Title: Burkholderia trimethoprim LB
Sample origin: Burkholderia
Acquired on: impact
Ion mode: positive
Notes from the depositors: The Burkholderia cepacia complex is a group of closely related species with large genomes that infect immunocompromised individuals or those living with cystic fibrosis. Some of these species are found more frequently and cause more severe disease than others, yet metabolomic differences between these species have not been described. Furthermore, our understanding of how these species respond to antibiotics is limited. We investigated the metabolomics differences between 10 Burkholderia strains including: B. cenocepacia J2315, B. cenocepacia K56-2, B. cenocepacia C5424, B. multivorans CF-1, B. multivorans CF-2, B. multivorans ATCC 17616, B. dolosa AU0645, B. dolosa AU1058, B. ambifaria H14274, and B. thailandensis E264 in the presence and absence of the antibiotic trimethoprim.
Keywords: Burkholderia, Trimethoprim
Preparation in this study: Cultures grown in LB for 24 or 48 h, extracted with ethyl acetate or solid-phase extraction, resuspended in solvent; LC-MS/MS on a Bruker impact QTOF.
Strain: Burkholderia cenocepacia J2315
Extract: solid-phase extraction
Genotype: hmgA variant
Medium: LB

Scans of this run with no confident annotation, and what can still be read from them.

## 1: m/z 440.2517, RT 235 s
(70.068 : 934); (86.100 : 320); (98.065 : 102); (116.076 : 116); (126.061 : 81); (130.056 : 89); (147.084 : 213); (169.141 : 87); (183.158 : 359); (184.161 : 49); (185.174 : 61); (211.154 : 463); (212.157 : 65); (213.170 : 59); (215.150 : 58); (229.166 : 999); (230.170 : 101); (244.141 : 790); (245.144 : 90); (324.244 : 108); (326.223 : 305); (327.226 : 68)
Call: The ion is C20H34N5O6+. A better scan would help confirm this.

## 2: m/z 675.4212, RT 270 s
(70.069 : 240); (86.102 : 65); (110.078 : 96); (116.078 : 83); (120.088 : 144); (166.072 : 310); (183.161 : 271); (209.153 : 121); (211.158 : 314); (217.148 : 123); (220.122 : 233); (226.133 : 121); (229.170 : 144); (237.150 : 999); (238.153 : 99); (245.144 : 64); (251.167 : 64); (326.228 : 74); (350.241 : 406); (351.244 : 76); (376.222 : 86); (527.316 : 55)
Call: The ion is C33H55N8O7+. A better scan would help confirm this.

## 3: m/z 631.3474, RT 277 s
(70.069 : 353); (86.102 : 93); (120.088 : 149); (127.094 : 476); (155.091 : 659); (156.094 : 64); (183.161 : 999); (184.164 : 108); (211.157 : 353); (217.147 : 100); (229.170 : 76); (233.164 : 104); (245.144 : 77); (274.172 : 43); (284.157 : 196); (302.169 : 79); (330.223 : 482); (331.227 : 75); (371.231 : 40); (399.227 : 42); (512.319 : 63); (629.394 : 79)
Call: The ion is C31H47N6O8+. A better scan would help confirm this.

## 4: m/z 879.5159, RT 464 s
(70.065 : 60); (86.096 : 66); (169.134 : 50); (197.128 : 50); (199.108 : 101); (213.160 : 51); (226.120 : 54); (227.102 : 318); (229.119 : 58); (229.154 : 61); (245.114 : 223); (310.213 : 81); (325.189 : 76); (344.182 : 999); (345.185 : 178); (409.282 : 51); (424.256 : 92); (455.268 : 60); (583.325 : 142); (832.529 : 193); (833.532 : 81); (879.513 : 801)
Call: By mass alone: 86.096 C5H12N+, 70.065 C4H8N+.

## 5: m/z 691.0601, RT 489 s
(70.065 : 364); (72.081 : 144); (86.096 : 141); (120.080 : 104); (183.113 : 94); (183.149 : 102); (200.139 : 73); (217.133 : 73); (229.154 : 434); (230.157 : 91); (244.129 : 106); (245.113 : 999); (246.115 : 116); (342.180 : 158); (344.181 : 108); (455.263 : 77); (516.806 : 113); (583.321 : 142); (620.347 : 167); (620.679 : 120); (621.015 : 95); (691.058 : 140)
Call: By mass alone: 120.080 C8H10N+, 86.096 C5H12N+, 72.081 C4H10N+, 70.065 C4H8N+. Often a marker: 70.065 (proline immonium); isomers are possible.

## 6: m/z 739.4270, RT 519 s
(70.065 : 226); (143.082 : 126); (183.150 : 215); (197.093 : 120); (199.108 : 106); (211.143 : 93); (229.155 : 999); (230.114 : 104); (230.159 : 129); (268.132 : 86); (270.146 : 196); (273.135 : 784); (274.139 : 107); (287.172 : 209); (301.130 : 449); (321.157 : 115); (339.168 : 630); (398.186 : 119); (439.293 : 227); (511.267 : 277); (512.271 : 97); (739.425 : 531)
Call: By mass alone: 70.065 C4H8N+. Often a marker: 70.065 (proline immonium); isomers are possible.

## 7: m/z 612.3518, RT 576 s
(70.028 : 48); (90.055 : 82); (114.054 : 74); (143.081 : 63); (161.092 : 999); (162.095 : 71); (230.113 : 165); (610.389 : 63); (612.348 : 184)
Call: By mass alone: 161.092 C6H13N2O3+, 143.081 C6H11N2O2+, 114.054 C5H8NO2+, 90.055 C3H8NO2+.

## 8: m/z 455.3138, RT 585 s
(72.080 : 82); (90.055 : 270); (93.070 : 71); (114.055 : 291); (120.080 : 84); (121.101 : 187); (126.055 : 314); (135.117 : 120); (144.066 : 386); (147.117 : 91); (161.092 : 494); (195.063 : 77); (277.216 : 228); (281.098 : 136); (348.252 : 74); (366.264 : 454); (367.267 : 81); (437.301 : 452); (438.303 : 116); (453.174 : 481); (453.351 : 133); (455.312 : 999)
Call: Tentative composition C24H43N2O6+. (p = 0.55).
Peak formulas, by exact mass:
  455.312 = precursor
  437.301 = C24H41N2O5+ loss of H2O
  366.264 = C21H36NO4+ loss of C3H7NO2
  348.252 = C21H34NO3+
  277.216 = C18H29O2+
  161.092 = C6H13N2O3+
  147.117 = C11H15+
  144.066 = C6H10NO3+
  135.117 = C10H15+
  126.055 = C6H8NO2+
  121.101 = C9H13+
  120.080 = C8H10N+
  114.055 = C5H8NO2+
  93.070 = C7H9+
  90.055 = C3H8NO2+
  72.080 = C4H10N+
